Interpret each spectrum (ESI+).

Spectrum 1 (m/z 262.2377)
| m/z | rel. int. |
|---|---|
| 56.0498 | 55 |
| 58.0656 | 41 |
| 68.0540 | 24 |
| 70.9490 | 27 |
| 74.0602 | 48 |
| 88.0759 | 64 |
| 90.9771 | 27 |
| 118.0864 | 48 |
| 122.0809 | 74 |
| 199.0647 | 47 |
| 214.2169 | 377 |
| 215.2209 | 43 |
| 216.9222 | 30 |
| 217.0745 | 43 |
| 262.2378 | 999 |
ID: Tentatively N,N-bis(2-hydroxyethyl)decan-1-amine oxide, CCCCCCCCCC[N+]([O-])(CCO)CCO or a related isomer (C14H31NO3, [M+H]+). Elutes at 4.4 min.
Chance of each structure for C14H31NO3 [M+H]+: N,N-bis(2-hydroxyethyl)decan-1-amine oxide, CCCCCCCCCC[N+]([O-])(CCO)CCO (0.62); something else (0.38)
Assigned peaks: 56.0498 = C3H6N+; 58.0656 = C3H8N+; 74.0602 = C3H8NO+; 88.0759 = C4H10NO+; 118.0864 = C5H12NO2+; 122.0809 = C4H12NO3+; 214.2169 = C13H28NO+; 262.2378 = C14H32NO3+ precursor

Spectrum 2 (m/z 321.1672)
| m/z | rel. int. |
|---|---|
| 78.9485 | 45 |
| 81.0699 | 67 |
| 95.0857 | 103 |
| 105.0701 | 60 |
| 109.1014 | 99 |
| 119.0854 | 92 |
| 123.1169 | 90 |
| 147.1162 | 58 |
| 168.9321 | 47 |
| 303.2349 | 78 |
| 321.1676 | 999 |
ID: Tentative composition C16H26NaO5+. This scan alone may not settle the call. Elutes at 4.4 min.
Chance of each structure for C16H26O5 [M+Na]+: Artemether, COC1OC2OC3(C)CCC4C(C)CCC(C1C)C24OO3 (0.30); something else (0.70)
Assigned peaks: 81.0699 = C6H9+; 95.0857 = C7H11+; 105.0701 = C8H9+; 109.1014 = C8H13+; 119.0854 = C9H11+; 123.1169 = C9H15+; 147.1162 = C11H15+; 321.1676 = C16H26NaO5+ precursor

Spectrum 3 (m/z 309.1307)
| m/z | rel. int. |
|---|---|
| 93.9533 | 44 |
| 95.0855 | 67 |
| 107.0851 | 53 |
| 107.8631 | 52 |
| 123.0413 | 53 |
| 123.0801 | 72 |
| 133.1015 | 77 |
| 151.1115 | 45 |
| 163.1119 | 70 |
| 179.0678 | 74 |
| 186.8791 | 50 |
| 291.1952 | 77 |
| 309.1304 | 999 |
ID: Tentative composition C14H22NaO6+. Elutes at 4.8 min.
Chance of each structure for C14H22O6 [M+Na]+: (6-acetyloxy-3,6-dimethyl-2,7-dioxooctan-3-yl) acetate, CC(=O)OC(C)(CCC(C)(OC(C)=O)C(C)=O)C(C)=O (0.13); something else (0.87)
Assigned peaks: 95.0855 = C7H11+; 107.0851 = C8H11+; 123.0413 = C5H8NaO2+; 123.0801 = C8H11O+; 133.1015 = C10H13+; 151.1115 = C10H15O+; 163.1119 = C11H15O+; 179.0678 = C8H12NaO3+; 309.1304 = C14H22NaO6+ precursor

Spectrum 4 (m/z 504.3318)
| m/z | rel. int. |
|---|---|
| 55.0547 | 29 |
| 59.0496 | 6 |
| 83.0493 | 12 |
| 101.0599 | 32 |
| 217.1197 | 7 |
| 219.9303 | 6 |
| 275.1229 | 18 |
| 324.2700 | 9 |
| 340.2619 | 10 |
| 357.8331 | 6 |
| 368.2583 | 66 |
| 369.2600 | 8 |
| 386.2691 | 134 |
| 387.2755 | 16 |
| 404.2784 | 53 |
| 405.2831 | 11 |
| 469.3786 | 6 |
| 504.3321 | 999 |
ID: Likely formula C29H45NO6 ([M+H]+, ion C29H46NO6+). Elutes at 4.5 min.
Assigned peaks: 55.0547 = C4H7+; 59.0496 = C3H7O+; 83.0493 = C5H7O+; 101.0599 = C5H9O2+; 368.2583 = C24H34NO2+; 386.2691 = C24H36NO3+; 387.2755 = C24H37NO3+•; 404.2784 = C24H38NO4+; 504.3321 = C29H46NO6+ precursor

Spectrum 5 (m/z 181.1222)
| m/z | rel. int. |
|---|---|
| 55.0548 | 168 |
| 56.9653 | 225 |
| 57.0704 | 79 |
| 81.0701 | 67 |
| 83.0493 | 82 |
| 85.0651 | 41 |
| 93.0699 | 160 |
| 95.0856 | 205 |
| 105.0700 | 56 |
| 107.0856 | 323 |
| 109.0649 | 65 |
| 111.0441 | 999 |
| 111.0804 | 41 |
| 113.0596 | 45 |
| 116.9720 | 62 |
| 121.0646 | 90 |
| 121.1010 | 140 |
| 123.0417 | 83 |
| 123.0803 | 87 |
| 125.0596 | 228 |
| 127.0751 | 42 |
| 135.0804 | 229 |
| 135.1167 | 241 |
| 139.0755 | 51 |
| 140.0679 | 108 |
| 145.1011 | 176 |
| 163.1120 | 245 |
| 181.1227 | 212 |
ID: Likely formula C11H16O2 ([M+H]+, ion C11H17O2+). Elutes at 4.5 min.
Assigned peaks: 55.0548 = C4H7+; 57.0704 = C4H9+; 81.0701 = C6H9+; 83.0493 = C5H7O+; 85.0651 = C5H9O+; 93.0699 = C7H9+; 95.0856 = C7H11+; 105.0700 = C8H9+; 107.0856 = C8H11+; 109.0649 = C7H9O+; 111.0441 = C6H7O2+; 111.0804 = C7H11O+; 113.0596 = C6H9O2+; 121.0646 = C8H9O+; 121.1010 = C9H13+; 123.0803 = C8H11O+; 125.0596 = C7H9O2+; 127.0751 = C7H11O2+; 135.0804 = C9H11O+; 135.1167 = C10H15+; 139.0755 = C8H11O2+; 145.1011 = C11H13+; 163.1120 = C11H15O+; 181.1227 = C11H17O2+ precursor

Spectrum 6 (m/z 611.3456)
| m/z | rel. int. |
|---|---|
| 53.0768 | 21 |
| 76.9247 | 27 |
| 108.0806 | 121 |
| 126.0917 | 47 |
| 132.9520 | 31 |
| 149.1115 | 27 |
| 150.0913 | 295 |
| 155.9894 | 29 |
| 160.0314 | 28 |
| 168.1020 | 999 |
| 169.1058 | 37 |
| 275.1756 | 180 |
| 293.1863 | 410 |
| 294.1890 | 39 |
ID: Tentative composition C33H47N4O7+. Likely class: Tetrapyrroles and derivatives. Elutes at 4.5 min.
Assigned peaks: 108.0806 = C7H10N+; 126.0917 = C7H12NO+; 150.0913 = C9H12NO+; 168.1020 = C9H14NO2+; 275.1756 = C16H23N2O2+; 293.1863 = C16H25N2O3+

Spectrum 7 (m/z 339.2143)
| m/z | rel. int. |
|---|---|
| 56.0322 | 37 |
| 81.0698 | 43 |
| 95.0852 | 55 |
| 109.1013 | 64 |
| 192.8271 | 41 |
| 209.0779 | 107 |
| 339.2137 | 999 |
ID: Tentative composition C17H32NaO5+. This scan alone may not settle the call. Elutes at 4.6 min.
Assigned peaks: 81.0698 = C6H9+; 95.0852 = C7H11+; 109.1013 = C8H13+; 209.0779 = C9H14NaO4+; 339.2137 = C17H32NaO5+ precursor

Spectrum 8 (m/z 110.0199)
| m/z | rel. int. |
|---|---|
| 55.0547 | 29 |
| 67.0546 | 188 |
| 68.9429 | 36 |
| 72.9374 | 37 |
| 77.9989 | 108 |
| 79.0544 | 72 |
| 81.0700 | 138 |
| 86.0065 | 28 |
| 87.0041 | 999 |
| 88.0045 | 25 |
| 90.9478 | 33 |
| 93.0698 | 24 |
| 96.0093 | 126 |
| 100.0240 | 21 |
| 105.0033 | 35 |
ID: No formula scored well. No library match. Elutes at 4.7 min.

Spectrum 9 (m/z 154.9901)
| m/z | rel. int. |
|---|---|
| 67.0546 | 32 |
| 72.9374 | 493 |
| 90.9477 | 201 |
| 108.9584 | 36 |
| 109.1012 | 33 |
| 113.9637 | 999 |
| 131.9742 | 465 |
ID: Reads as inorganic or metal-containing ion. Elutes at 4.4 min.

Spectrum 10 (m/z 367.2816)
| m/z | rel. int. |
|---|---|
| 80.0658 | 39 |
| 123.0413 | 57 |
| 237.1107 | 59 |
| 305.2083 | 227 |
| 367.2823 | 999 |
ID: Tentative composition C20H40NaO4+. Elutes at 4.7 min.
Assigned peaks: 123.0413 = C5H8NaO2+; 367.2823 = C20H40NaO4+ precursor

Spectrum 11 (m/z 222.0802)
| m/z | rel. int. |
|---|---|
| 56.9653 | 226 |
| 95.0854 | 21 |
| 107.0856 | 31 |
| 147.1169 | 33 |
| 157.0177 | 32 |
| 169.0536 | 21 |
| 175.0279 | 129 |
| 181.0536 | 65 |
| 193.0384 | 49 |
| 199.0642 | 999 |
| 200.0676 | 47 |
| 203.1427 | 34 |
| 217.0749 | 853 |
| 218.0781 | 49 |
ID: Probably not a sample metabolite as such: calcium adduct ion, CaC10H16NO2+. Elutes at 4.5 min.

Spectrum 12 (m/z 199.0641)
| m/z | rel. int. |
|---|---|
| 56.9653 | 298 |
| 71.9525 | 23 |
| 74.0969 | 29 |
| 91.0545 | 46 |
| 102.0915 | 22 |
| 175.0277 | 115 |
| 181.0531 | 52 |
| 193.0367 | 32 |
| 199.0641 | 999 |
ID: Precursor loses H2O to 181.0531. Low-mass fragments fit 91.0545 C7H7+. Possible markers: 91.0545 (benzyl or tropylium). No formula scored well. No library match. Elutes at 4.5 min.

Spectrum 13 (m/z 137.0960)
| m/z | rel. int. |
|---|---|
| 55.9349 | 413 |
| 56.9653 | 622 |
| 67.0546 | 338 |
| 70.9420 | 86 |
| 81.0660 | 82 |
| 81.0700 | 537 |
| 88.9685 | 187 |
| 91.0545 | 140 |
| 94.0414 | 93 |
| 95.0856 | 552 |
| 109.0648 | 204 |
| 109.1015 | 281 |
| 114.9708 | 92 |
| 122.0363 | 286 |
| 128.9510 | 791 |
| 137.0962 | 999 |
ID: Composition C9H13O+; not identified further. Elutes at 4.5 min.

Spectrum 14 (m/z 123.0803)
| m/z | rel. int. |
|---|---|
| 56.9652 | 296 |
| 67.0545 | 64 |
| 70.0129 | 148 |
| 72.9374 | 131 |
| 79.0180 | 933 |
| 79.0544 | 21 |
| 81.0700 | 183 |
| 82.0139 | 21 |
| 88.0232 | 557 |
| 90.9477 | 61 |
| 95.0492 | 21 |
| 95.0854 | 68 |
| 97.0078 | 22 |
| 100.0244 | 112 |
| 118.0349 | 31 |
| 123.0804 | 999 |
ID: Likely formula C8H10O ([M+H]+, ion C8H11O+). Elutes at 4.7 min.

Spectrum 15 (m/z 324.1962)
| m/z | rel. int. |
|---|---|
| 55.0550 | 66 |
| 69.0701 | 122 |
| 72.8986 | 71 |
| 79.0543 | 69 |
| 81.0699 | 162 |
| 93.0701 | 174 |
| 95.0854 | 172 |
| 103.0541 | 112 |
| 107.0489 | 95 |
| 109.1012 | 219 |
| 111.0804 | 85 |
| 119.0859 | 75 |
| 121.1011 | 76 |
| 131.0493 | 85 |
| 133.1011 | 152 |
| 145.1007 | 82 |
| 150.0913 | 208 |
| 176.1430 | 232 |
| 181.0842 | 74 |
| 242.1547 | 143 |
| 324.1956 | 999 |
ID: Composition C21H26NO2+; not identified further. This scan alone may not settle the call. Elutes at 4.4 min.
Assigned peaks: 55.0550 = C4H7+; 69.0701 = C5H9+; 79.0543 = C6H7+; 81.0699 = C6H9+; 93.0701 = C7H9+; 95.0854 = C7H11+; 103.0541 = C8H7+; 107.0489 = C7H7O+; 109.1012 = C8H13+; 111.0804 = C7H11O+; 119.0859 = C9H11+; 121.1011 = C9H13+; 131.0493 = C9H7O+; 133.1011 = C10H13+; 145.1007 = C11H13+; 150.0913 = C9H12NO+; 176.1430 = C12H18N+; 242.1547 = C16H20NO+; 324.1956 = C21H26NO2+ precursor

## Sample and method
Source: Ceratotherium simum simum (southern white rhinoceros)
Instrument: Q Exactive
Sex: female
Health: healthy
Setting: zoo
Latitude and longitude as deposited: 32.88 N, 117.23 W
Method: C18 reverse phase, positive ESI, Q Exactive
Extract: methanol-water (1:1)
Material: feces
Title: SD Zoo - Rhino fecal samples 2019
Tags: Rhino, fecal
Repository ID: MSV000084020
